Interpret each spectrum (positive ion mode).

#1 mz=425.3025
pic 57.0703 / 25 "C4H9+"
pic 69.0701 / 27 "C5H9+"
pic 81.0699 / 23 "C6H9+"
pic 83.0855 / 53 "C6H11+"
pic 123.0415 / 87 "C5H8NaO2+"
pic 267.1740 / 23
pic 285.1845 / 94 "C19H25O2+"
pic 397.3467 / 33
pic 407.3309 / 36
pic 425.3009 / 100 "precursor"
Annotation?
Tentative composition C26H42NaO3+. This ion alone may not settle the call. Confidence 0.56. tR 8.3 min.

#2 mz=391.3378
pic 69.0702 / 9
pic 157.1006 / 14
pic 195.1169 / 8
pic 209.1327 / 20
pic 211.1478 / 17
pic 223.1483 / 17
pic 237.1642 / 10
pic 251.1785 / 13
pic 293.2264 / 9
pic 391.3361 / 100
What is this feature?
Small ions: 157.1006 C12H13+, 69.0702 C5H9+. tR 8.7 min.

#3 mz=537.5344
pic 86.8779 / 2
pic 144.9512 / 2
pic 219.7579 / 3
pic 281.2939 / 27 "C18H37N2+"
pic 282.2787 / 100 "C18H36NO+"
pic 299.3056 / 18 "C18H39N2O+"
pic 537.5397 / 4 "precursor"
What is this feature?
Likely N-[2-(hexadecanoylamino)ethyl]hexadecanamide, CCCCCCCCCCCCCCCC(=O)NCCNC(=O)CCCCCCCCCCCCCCC or a close isomer (C34H68N2O2, [M+H]+). Confidence 0.73. tR 8.5 min.
Candidates for C34H68N2O2 [M+H]+, with the chance of each: N-[2-(hexadecanoylamino)ethyl]hexadecanamide, CCCCCCCCCCCCCCCC(=O)NCCNC(=O)CCCCCCCCCCCCCCC (73%); 2-hexyl-N-[2-(2-hexyldecanoylamino)ethyl]decanamide, CCCCCCCCC(CCCCCC)C(=O)NCCNC(=O)C(CCCCCC)CCCCCCCC (4%); other (23%)

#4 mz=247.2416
pic 81.0699 / 34 "C6H9+"
pic 93.0698 / 33 "C7H9+"
pic 95.0854 / 39 "C7H11+"
pic 107.0854 / 32 "C8H11+"
pic 121.1010 / 55 "C9H13+"
pic 124.0867 / 89
pic 135.1165 / 49 "C10H15+"
pic 149.1323 / 38 "C11H17+"
pic 163.1479 / 29 "C12H19+"
pic 247.2417 / 100 "precursor"
Annotation?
Ion formula C18H31+; adduct and structure open. Confidence 1.00. tR 8.4 min.

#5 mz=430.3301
pic 69.0702 / 4
pic 81.0698 / 3
pic 90.9766 / 4
pic 95.0855 / 3
pic 120.0806 / 100 "C8H10N+"
pic 158.9637 / 3
pic 166.0860 / 76 "C9H12NO2+"
pic 246.7810 / 2
pic 344.9042 / 2
pic 430.3286 / 32 "precursor"
What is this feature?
A weak lead: FA 18:1 amide of phenylalanine, C27H43NO3, [M+H]+. Confidence 0.53. tR 8.3 min.

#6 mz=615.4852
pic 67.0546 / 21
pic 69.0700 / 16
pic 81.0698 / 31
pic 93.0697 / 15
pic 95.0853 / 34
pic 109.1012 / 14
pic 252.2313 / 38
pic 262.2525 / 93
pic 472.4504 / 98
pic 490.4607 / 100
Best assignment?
Small ions: 109.1012 C8H13+, 95.0853 C7H11+, 93.0697 C7H9+, 81.0698 C6H9+, 69.0700 C5H9+, 67.0546 C5H7+. Candidate ion formulas, none certain: C34H68N2O5P+ (score 0.09, explains 97%). tR 8.3 min.

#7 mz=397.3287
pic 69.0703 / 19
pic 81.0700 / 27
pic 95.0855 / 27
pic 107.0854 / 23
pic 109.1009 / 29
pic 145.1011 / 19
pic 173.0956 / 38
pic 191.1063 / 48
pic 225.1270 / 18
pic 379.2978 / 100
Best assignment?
Small ions: 145.1011 C11H13+, 109.1009 C8H13+, 107.0854 C8H11+, 95.0855 C7H11+, 81.0700 C6H9+, 69.0703 C5H9+. tR 8.5 min.

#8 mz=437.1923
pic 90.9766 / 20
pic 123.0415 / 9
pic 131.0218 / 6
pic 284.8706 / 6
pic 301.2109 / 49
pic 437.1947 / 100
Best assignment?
Ion formula C24H30NaO6+; adduct and structure open. This ion alone may not settle the call. tR 8.3 min.

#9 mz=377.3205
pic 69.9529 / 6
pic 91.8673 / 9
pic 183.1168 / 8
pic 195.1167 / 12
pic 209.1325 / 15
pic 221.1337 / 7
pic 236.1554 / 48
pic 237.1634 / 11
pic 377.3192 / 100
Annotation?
Candidate ion formulas, none certain: C28H41+ (score 0.76, explains 72%). If C28H41+: main product ions: 237.1634 C18H21+, 209.1325 C16H17+, 195.1167 C15H15+, 183.1168 C14H15+. tR 8.3 min.

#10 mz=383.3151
pic 67.0545 / 50 "C5H7+"
pic 69.0701 / 50 "C5H9+"
pic 81.0699 / 94 "C6H9+"
pic 83.0856 / 47 "C6H11+"
pic 95.0854 / 100 "C7H11+"
pic 109.1011 / 60 "C8H13+"
pic 121.1010 / 55 "C9H13+"
pic 161.1324 / 43 "C12H17+"
pic 273.2572 / 63 "C20H33+"
pic 291.2678 / 54 "C20H35O+"
Which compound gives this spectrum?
A weak lead: MG 20:2, C23H42O4, [M+H]+. Confidence 0.53. tR 8.2 min.

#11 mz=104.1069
pic 58.0655 / 3 "C3H8N+"
pic 60.0811 / 17 "C3H10N+"
pic 62.9294 / 16
pic 104.1068 / 100 "precursor"
Best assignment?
Tentatively Choline, C[N+](C)(C)CCO (C5H14NO, [M]+). Confidence 0.62. tR 8.5 min.
Candidates for C5H14NO [M]+, with the chance of each: Choline, C[N+](C)(C)CCO (62%); other (38%)

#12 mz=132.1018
pic 60.0811 / 43 "C3H10N+"
pic 62.9294 / 51
pic 73.0286 / 100 "C3H5O2+"
pic 88.0040 / 8
pic 91.0291 / 11
pic 91.0542 / 8
pic 97.0094 / 8
pic 103.9554 / 5
pic 121.9660 / 47
pic 132.1016 / 62 "precursor"
Best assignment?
Ion C6H14NO2+, likely [M]+ of C6H14NO2; structure open. Confidence 0.80. tR 8.8 min.
Candidates, with the chance of each: 2-formyloxyethyl(trimethyl)azanium, C[N+](C)(C)CCOC=O as [M]+ (26%); Beta-alanine betaine, C[N+](C)(C)CCC(=O)[O-] as [M+H]+ (11%); other (63%)

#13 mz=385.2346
pic 81.0701 / 11 "C6H9+"
pic 83.0856 / 13 "C6H11+"
pic 95.0855 / 23 "C7H11+"
pic 97.1009 / 13 "C7H13+"
pic 107.0854 / 13 "C8H11+"
pic 121.1011 / 20 "C9H13+"
pic 135.1168 / 15 "C10H15+"
pic 149.1320 / 12 "C11H17+"
pic 367.3319 / 14
pic 385.2349 / 100 "precursor"
Which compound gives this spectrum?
Tentative composition C22H34NaO4+. A better scan would help confirm this. Confidence 0.72. tR 8.6 min.

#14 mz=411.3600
pic 57.0703 / 23 "C4H9+"
pic 69.0701 / 100 "C5H9+"
pic 81.0697 / 11 "C6H9+"
pic 83.0856 / 33 "C6H11+"
pic 95.0851 / 11 "C7H11+"
pic 97.1008 / 10 "C7H13+"
pic 109.1010 / 19 "C8H13+"
pic 228.1447 / 10
pic 315.2307 / 10
pic 393.3513 / 12 "C29H45+"
Which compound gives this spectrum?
Tentative composition C29H47O+. A better scan would help confirm this. Confidence 0.69. tR 8.6 min.

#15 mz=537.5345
pic 162.8329 / 2
pic 201.1990 / 2
pic 281.2944 / 31 "C18H37N2+"
pic 282.2786 / 100 "C18H36NO+"
pic 299.3048 / 25 "C18H39N2O+"
pic 413.8432 / 2
pic 484.4160 / 3
pic 537.5358 / 4 "precursor"
Identity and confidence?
Likely N-[2-(hexadecanoylamino)ethyl]hexadecanamide, CCCCCCCCCCCCCCCC(=O)NCCNC(=O)CCCCCCCCCCCCCCC or a close isomer (C34H68N2O2, [M+H]+). Confidence 0.73. tR 8.8 min.
Candidates for C34H68N2O2 [M+H]+, with the chance of each: N-[2-(hexadecanoylamino)ethyl]hexadecanamide, CCCCCCCCCCCCCCCC(=O)NCCNC(=O)CCCCCCCCCCCCCCC (73%); 2-hexyl-N-[2-(2-hexyldecanoylamino)ethyl]decanamide, CCCCCCCCC(CCCCCC)C(=O)NCCNC(=O)C(CCCCCC)CCCCCCCC (4%); other (23%)

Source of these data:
Source given for the study: environmental samples
Instrument: Q Exactive
Method: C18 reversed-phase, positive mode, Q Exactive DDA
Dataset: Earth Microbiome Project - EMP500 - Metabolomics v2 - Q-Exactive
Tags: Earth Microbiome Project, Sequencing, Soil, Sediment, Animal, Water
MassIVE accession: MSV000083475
